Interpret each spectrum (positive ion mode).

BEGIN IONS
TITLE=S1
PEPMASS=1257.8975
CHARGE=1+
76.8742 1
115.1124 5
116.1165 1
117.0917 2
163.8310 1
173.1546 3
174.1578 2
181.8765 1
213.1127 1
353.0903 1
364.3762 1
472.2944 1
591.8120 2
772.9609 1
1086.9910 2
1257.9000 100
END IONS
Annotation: Low-mass fragments fit 117.0917 C6H13O2+, 115.1124 C7H15O+. RT = 404 s

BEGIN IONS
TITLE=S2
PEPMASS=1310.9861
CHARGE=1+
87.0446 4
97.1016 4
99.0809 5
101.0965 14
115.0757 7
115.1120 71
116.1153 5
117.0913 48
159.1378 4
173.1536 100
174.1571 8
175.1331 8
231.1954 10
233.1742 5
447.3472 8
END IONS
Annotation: Low-mass fragments fit 117.0913 C6H13O2+, 115.1120 C7H15O+, 115.0757 C6H11O2+, 101.0965 C6H13O+. RT = 419 s

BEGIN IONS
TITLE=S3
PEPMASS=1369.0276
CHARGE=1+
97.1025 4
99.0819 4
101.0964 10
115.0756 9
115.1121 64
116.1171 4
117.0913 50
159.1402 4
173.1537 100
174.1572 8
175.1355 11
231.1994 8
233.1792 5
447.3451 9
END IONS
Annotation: Low-mass fragments fit 173.1537 C10H21O2+, 117.0913 C6H13O2+, 115.1121 C7H15O+, 115.0756 C6H11O2+, 101.0964 C6H13O+. RT = 434 s

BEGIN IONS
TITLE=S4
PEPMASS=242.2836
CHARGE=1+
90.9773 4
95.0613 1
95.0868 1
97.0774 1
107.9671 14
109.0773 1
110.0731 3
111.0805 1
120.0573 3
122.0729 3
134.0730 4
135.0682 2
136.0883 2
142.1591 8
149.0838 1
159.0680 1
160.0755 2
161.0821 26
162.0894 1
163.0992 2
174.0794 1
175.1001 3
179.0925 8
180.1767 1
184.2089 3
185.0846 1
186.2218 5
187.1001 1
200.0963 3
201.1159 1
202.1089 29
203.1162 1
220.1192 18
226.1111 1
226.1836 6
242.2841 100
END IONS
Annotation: Ion formula probably C16H36N+. RT = 435 s

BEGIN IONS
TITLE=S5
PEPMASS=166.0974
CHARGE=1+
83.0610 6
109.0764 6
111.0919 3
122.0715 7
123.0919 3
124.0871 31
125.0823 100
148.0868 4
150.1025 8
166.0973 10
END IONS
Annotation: Ion formula C8H12N3O+; adduct and structure open. This scan alone may not settle the call. RT = 441 s

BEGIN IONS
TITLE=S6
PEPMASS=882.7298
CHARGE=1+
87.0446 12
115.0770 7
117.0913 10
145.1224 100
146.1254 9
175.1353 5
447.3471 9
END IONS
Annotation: Low-mass fragments fit 145.1224 C8H17O2+, 117.0913 C6H13O2+, 87.0446 C4H7O2+. RT = 441 s

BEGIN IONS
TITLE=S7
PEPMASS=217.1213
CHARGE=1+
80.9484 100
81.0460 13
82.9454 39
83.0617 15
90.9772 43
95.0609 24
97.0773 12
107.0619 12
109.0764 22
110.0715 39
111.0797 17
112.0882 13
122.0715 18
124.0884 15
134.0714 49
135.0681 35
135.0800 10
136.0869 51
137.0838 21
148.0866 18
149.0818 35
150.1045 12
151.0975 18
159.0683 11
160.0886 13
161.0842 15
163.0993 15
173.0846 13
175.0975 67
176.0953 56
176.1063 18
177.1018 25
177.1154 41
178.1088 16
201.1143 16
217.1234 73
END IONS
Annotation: Low-mass fragments fit 148.0866 C8H10N3+, 136.0869 C7H10N3+, 134.0714 C7H8N3+, 122.0715 C6H8N3+, 110.0715 C5H8N3+, 109.0764 C6H9N2+, 95.0609 C5H7N2+. RT = 444 s

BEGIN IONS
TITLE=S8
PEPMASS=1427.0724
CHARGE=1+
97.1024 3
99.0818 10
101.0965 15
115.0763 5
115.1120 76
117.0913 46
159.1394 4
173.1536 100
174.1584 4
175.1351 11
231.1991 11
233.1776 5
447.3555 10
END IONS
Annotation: Low-mass fragments fit 117.0913 C6H13O2+, 115.1120 C7H15O+, 101.0965 C6H13O+. RT = 455 s

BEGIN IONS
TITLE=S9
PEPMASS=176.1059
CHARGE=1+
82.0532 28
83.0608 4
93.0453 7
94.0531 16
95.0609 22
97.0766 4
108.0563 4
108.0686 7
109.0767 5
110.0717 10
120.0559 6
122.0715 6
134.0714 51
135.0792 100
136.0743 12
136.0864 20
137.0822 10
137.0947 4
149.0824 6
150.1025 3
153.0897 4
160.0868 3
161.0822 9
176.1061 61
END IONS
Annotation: Low-mass fragments fit 161.0822 C8H9N4+, 149.0824 C7H9N4+, 137.0822 C6H9N4+, 136.0864 C7H10N3+, 134.0714 C7H8N3+, 122.0715 C6H8N3+, 120.0559 C6H6N3+, 110.0717 C5H8N3+. RT = 458 s

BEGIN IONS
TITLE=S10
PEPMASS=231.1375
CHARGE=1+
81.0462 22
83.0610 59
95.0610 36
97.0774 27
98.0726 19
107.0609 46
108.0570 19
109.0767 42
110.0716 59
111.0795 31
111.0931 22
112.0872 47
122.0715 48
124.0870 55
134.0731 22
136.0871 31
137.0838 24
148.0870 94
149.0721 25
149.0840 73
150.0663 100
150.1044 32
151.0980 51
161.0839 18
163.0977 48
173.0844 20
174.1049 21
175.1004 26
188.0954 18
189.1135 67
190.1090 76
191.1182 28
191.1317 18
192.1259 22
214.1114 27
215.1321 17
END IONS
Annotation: Losses from the precursor: NH3 to 214.1114. Low-mass fragments fit 124.0870 C6H10N3+, 122.0715 C6H8N3+, 112.0872 C5H10N3+, 110.0716 C5H8N3+, 109.0767 C6H9N2+, 95.0610 C5H7N2+, 83.0610 C4H7N2+. RT = 459 s

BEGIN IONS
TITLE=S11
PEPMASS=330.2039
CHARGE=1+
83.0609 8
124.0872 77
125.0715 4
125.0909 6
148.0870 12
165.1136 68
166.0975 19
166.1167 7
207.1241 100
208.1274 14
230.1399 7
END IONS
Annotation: Low-mass fragments fit 166.0975 C8H12N3O+, 165.1136 C8H13N4+, 124.0872 C6H10N3+, 83.0609 C4H7N2+. RT = 466 s

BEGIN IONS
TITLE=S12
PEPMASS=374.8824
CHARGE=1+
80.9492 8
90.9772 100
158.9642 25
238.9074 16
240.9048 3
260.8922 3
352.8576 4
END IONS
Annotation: Likely inorganic or metal-containing ion. RT = 468 s

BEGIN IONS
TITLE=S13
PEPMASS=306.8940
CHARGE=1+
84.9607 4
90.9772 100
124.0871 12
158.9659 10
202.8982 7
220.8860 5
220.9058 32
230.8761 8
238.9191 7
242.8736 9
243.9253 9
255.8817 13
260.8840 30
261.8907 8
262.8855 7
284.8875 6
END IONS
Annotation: Likely inorganic or metal-containing ion. RT = 469 s

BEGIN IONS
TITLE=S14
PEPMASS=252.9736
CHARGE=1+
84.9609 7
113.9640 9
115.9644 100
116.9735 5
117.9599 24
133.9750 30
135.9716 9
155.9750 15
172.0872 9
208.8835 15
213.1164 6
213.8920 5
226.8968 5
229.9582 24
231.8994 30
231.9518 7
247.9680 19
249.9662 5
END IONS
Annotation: Likely inorganic or metal-containing ion. RT = 469 s

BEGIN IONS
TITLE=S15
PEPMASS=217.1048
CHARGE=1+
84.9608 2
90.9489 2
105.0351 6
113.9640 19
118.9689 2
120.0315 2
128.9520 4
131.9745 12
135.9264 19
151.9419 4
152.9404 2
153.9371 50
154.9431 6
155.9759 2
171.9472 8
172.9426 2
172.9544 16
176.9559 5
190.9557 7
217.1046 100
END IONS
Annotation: Likely inorganic or metal-containing ion. RT = 470 s

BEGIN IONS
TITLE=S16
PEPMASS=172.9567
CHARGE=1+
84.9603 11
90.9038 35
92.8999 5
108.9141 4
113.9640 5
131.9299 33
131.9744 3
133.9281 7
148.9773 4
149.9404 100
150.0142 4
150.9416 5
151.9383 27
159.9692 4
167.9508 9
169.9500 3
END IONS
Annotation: Likely inorganic or metal-containing ion. RT = 470 s

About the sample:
Sample origin: Homo sapiens
Acquired on: Q Exactive
Preparation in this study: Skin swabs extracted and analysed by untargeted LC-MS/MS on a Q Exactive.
Material: skin swab
Study: MS Person Group 2
